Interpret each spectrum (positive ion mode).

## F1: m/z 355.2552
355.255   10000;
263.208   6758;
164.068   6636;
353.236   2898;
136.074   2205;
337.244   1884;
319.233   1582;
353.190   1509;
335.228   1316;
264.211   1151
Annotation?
Precursor loses H2O to 337.244, 2 H2O to 319.233. Eluted at 238 s.

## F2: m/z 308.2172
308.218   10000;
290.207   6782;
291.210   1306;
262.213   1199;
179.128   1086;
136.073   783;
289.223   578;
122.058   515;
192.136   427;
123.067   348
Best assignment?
Precursor loses H2O to 290.207, CH2O2 to 262.213. Eluted at 252 s.

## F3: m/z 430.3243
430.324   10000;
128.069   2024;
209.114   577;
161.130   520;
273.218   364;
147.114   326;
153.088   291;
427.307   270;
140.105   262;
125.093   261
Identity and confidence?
Ranked ion formulas (unconfirmed): C22H44N3O5+ (91% of fragment height). Eluted at 249 s.

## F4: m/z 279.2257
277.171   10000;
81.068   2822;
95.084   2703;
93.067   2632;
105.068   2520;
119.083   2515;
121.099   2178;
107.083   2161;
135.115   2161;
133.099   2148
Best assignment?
Unknown. Eluted at 320 s.

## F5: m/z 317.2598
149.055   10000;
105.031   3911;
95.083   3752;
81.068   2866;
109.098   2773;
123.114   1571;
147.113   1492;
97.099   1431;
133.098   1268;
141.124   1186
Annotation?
By mass alone: 97.099 C7H13+. Eluted at 369 s.

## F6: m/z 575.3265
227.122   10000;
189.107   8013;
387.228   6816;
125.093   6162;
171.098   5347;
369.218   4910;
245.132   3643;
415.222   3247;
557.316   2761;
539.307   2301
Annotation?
Precursor loses H2O to 557.316, 2 H2O to 539.307. Eluted at 340 s.

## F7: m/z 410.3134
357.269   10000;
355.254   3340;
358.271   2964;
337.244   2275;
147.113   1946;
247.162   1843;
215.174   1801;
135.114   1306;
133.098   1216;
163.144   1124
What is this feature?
Unknown. Eluted at 355 s.

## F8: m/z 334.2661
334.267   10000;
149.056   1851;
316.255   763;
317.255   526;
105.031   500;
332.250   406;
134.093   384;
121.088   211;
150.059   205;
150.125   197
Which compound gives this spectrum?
Precursor loses H2O to 316.255. Eluted at 307 s.

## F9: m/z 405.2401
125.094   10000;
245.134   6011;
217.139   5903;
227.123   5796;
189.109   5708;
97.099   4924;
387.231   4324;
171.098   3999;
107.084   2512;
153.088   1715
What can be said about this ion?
Precursor loses H2O to 387.231. By mass alone: 97.099 C7H13+. Eluted at 280 s.

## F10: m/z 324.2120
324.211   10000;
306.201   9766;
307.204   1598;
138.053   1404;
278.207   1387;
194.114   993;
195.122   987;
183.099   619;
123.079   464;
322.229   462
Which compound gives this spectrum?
Precursor loses H2O to 306.201, CH2O2 to 278.207. Ranked ion formulas (unconfirmed): C13H30N3O6+ (78% of fragment height); C17H30N3OS+ (62% of fragment height). Top candidate: [M+H]+ of C13H29N3O6. Assuming C13H30N3O6+: peaks explained: 306.201 C13H28N3O5+, 278.207 C12H28N3O4+, 195.122 C8H19O5+, 194.114 C6H16N3O4+, 123.079 C8H11O+. Eluted at 255 s.

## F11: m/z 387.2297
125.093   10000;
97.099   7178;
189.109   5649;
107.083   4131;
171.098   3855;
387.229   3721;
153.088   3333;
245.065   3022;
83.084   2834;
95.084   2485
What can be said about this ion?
By mass alone: 97.099 C7H13+, 83.084 C6H11+. Eluted at 280 s.

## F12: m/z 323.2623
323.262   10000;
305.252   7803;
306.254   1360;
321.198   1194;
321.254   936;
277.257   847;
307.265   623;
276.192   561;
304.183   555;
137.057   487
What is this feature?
Precursor loses H2O to 305.252, CH2O2 to 277.257. Eluted at 305 s.

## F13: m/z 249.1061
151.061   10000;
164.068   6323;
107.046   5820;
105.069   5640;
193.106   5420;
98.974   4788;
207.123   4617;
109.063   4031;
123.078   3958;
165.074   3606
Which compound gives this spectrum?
Ranked ion formulas (unconfirmed): C9H17N2O6+ (73% of fragment height). Eluted at 249 s.

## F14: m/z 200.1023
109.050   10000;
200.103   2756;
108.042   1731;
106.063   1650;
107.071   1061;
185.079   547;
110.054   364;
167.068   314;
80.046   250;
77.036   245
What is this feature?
Tentative composition C8H14N3O3+. This scan alone may not settle the call. Eluted at 304 s.
Peak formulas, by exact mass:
107.071 C4H11O3+
200.103 C8H14N3O3+ (precursor)

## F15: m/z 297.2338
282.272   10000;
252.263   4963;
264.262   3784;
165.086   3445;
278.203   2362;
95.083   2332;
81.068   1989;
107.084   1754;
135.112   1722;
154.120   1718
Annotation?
Unassigned. Eluted at 365 s.

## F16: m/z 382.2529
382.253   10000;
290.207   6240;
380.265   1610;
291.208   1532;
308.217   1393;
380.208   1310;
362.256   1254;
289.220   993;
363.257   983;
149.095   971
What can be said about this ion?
Ranked ion formulas (unconfirmed): C20H36N3O2S+ (62% of fragment height). Eluted at 243 s.

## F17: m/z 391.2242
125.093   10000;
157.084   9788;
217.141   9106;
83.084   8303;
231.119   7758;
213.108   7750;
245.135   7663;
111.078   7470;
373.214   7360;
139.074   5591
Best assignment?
Precursor loses H2O to 373.214. By mass alone: 83.084 C6H11+. Eluted at 264 s.

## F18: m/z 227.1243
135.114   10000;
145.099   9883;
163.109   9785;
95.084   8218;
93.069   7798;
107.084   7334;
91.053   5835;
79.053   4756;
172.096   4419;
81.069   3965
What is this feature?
Tentative composition C10H20NaO4+. This spectrum alone may not be enough to confirm it. Eluted at 248 s.
Peak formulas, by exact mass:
163.109 C9H16NaO+

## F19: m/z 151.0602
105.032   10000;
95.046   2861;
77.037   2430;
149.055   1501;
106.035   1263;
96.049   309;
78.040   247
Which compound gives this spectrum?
Ion C6H7N4O+, likely [M+H]+ of C6H6N4O; structure open. This scan alone may not settle the call. Eluted at 358 s.

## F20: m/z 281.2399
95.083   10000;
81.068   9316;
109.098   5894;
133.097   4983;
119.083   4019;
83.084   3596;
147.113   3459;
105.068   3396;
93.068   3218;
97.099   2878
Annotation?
Not annotated. Eluted at 361 s.

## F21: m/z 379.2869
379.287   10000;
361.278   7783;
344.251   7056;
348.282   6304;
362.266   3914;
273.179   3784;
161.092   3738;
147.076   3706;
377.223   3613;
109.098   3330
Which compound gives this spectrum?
Precursor loses H2O to 361.278, H2O + NH3 to 344.251. Eluted at 290 s.

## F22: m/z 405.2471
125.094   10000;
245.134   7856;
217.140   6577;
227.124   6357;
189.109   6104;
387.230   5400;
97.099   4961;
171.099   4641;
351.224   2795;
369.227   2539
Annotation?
Tentative composition C20H37O8+. This scan alone may not settle the call. Some main peaks are unassigned, so the spectrum may be mixed. Eluted at 278 s.

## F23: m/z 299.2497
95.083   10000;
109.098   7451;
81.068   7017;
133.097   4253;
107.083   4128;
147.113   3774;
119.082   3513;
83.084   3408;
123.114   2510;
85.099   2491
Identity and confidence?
By mass alone: 85.099 C6H13+, 83.084 C6H11+. Eluted at 361 s.

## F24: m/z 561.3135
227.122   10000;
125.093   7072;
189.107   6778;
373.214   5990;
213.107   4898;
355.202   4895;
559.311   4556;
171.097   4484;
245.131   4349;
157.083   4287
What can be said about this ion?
No annotation. Eluted at 329 s.

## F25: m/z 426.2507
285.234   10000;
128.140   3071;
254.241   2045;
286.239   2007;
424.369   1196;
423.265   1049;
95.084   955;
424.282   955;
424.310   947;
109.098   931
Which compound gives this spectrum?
Tentative composition C22H36NO7+. This scan alone may not settle the call. Some main peaks are unassigned, so the spectrum may be mixed. Eluted at 348 s.

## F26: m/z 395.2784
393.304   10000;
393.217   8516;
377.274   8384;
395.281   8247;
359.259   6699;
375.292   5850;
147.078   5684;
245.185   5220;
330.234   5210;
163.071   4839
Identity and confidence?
Tentative composition C23H39O5+. Some main peaks are unassigned, so the spectrum may be mixed. Eluted at 282 s.

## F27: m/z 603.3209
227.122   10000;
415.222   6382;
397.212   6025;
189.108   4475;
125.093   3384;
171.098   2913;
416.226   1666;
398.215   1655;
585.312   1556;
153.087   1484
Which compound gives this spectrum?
Precursor loses H2O to 585.312. Eluted at 345 s.

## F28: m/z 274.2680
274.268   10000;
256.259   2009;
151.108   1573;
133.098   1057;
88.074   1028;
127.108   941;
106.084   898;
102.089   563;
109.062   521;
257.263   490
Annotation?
Precursor loses H2O to 256.259. Eluted at 312 s.

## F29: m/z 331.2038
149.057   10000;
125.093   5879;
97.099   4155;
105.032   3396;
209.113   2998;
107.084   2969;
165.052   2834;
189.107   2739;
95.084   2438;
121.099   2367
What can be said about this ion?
By mass alone: 97.099 C7H13+. Eluted at 314 s.

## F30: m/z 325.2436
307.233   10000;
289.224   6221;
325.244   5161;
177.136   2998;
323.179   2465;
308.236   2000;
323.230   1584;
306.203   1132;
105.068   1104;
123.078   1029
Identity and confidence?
Precursor loses H2O to 307.233, 2 H2O to 289.224. Eluted at 241 s.

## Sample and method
Organism: Homo sapiens
Instrument: impact
Run details: material: feces; extract: methanol-water (1:1); method: C18 reverse phase, positive ESI, Bruker Maxis Impact; clinical group: healthy
Project: SEED Grants - - Fecal
Tags: GNPS, SEED Grants, Metabolomics, Fecal
